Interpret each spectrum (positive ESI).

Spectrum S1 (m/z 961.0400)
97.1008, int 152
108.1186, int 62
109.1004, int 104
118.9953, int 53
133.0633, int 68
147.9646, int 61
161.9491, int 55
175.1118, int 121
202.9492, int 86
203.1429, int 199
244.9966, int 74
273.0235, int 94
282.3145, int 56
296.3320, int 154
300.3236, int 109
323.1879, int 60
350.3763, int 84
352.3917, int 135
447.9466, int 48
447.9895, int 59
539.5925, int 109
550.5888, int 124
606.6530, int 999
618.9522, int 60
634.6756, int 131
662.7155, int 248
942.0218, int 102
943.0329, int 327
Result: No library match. Formula: undetermined. Losses from the precursor: H2O to 943.0329. By mass alone: 109.1004 C8H13+, 97.1008 C7H13+. Eluted at 74.4 min.

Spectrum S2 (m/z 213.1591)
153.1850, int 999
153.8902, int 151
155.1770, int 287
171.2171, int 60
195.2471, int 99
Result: Best ion formula, uncertain: C11H21N2O2+. Some main peaks are unassigned, so the spectrum may be mixed. Eluted at 74.5 min.

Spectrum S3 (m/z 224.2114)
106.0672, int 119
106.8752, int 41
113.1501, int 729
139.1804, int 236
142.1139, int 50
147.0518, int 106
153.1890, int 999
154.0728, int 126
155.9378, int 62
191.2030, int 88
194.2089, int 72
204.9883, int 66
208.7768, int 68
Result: The ion is C13H26N3+. This scan alone may not settle the call. Some main peaks are unassigned, so the spectrum may be mixed. Eluted at 74.5 min.

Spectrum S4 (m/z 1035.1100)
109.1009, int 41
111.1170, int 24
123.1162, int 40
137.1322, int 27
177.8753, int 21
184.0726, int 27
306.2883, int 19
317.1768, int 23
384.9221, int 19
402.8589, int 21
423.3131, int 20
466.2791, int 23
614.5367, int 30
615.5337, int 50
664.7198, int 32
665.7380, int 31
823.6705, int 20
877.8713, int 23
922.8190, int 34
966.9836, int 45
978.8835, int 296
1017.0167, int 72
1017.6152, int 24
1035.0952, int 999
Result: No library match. Formula: undetermined. By mass alone: 137.1322 C10H17+, 123.1162 C9H15+, 111.1170 C8H15+, 109.1009 C8H13+. Eluted at 74.5 min.

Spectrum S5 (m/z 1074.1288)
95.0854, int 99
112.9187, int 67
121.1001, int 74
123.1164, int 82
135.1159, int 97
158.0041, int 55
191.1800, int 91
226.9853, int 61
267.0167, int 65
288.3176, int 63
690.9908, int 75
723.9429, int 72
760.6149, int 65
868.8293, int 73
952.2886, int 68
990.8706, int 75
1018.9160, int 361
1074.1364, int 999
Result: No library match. Formula: undetermined. By mass alone: 123.1164 C9H15+, 95.0854 C7H11+. Eluted at 74.7 min.

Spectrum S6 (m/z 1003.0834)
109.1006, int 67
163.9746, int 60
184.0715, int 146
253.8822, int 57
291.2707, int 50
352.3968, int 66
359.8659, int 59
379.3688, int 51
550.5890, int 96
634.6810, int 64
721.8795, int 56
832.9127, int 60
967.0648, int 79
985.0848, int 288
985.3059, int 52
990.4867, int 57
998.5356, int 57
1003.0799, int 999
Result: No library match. Formula: undetermined. Losses from the precursor: 2 H2O to 967.0648. By mass alone: 109.1006 C8H13+. Eluted at 74.9 min.

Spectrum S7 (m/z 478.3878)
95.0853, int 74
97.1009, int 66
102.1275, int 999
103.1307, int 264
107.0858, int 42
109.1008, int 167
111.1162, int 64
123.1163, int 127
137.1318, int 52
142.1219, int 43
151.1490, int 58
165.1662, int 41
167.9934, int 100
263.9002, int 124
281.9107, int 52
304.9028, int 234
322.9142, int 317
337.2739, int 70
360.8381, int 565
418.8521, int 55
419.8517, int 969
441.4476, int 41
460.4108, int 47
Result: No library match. Formula: undetermined. By mass alone: 137.1318 C10H17+, 123.1163 C9H15+, 111.1162 C8H15+, 109.1008 C8H13+, 102.1275 C6H16N+, 97.1009 C7H13+, 95.0853 C7H11+. Eluted at 74.9 min.

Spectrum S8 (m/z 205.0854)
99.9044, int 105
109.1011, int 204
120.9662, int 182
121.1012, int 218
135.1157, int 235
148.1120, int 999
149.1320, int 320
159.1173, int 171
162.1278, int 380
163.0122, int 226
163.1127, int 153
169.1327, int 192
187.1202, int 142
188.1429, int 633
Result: Best ion formula, uncertain: C12H13O3+. This scan alone may not settle the call. Eluted at 75.1 min.

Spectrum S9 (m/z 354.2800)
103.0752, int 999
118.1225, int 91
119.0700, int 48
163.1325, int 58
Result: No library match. Formula: undetermined. By mass alone: 163.1325 C8H19O3+, 118.1225 C6H16NO+. Eluted at 75.2 min.

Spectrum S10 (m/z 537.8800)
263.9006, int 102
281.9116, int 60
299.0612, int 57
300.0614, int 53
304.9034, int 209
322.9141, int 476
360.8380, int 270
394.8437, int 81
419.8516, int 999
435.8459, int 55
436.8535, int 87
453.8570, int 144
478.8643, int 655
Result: Reads as inorganic or metal-containing ion. Estimated probability 0.80. Eluted at 75.4 min.

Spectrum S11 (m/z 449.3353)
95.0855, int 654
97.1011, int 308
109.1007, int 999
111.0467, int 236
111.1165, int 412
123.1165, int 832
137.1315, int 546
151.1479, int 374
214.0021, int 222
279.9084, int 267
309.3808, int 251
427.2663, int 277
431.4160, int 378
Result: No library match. Formula: undetermined. By mass alone: 151.1479 C11H19+, 123.1165 C9H15+, 111.1165 C8H15+, 109.1007 C8H13+, 97.1011 C7H13+, 95.0855 C7H11+. Eluted at 75.4 min.

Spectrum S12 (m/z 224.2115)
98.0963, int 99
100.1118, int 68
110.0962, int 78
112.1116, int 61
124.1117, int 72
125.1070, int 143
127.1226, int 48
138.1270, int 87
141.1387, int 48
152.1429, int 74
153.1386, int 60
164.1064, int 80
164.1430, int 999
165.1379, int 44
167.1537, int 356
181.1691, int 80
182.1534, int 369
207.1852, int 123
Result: Ion C13H26N3+, likely [M+H]+ of C13H25N3; structure open. Estimated probability 0.87. Eluted at 75.5 min.
Structure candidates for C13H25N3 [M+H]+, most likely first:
CC(C)C1N2CC3(C)CN1CC(C)(C2)C3N (11%)
something else (89%)
Peak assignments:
m/z 98.0963 C6H12N+
m/z 100.1118 C6H14N+
m/z 110.0962 C7H12N+
m/z 112.1116 C7H14N+
m/z 124.1117 C8H14N+
m/z 125.1070 C7H13N2+
m/z 127.1226 C7H15N2+
m/z 138.1270 C9H16N+
m/z 141.1387 C8H17N2+
m/z 152.1429 C10H18N+
m/z 153.1386 C9H17N2+
m/z 164.1430 C11H18N+
m/z 165.1379 C10H17N2+
m/z 167.1537 C10H19N2+
m/z 181.1691 C11H21N2+
m/z 207.1852 C13H23N2+

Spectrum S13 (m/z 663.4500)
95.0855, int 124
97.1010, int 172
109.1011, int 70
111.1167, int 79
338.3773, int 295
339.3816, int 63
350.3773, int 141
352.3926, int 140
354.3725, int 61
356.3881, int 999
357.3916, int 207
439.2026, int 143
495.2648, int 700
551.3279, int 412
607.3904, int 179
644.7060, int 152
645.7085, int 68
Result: Best ion formula, uncertain: C42H64O4P+. This spectrum alone may not be enough to confirm it. Eluted at 75.6 min.

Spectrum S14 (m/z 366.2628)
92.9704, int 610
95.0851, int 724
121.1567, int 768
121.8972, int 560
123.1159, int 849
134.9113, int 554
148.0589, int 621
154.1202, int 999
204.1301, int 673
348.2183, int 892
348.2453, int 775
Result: Best ion formula, uncertain: C21H36NO4+. Eluted at 75.7 min.

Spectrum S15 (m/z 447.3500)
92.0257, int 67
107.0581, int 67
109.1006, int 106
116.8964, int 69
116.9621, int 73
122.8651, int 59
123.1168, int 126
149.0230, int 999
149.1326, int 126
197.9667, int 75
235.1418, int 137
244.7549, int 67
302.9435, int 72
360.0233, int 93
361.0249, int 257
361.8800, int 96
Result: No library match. Formula: undetermined. By mass alone: 149.1326 C11H17+, 123.1168 C9H15+, 109.1006 C8H13+. Eluted at 75.9 min.

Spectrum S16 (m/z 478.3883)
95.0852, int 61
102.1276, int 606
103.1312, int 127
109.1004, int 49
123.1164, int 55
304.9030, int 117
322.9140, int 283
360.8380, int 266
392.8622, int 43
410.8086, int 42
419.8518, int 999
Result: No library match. Formula: undetermined. By mass alone: 123.1164 C9H15+, 102.1276 C6H16N+, 95.0852 C7H11+. Eluted at 75.9 min.

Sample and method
Organism: Homo sapiens
Instrument: LTQ Orbitrap Velos
Study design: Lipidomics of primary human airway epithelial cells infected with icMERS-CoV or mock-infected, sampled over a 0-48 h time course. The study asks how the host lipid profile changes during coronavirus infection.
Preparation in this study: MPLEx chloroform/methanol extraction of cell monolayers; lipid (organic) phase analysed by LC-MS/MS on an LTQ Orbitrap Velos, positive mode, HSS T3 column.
Sample: time: 0 h; material: primary human airway epithelial cells; treatment: mock infection; method: lipidomics LC-MS/MS positive mode, HSS T3 column, LTQ Orbitrap Velos
Dataset: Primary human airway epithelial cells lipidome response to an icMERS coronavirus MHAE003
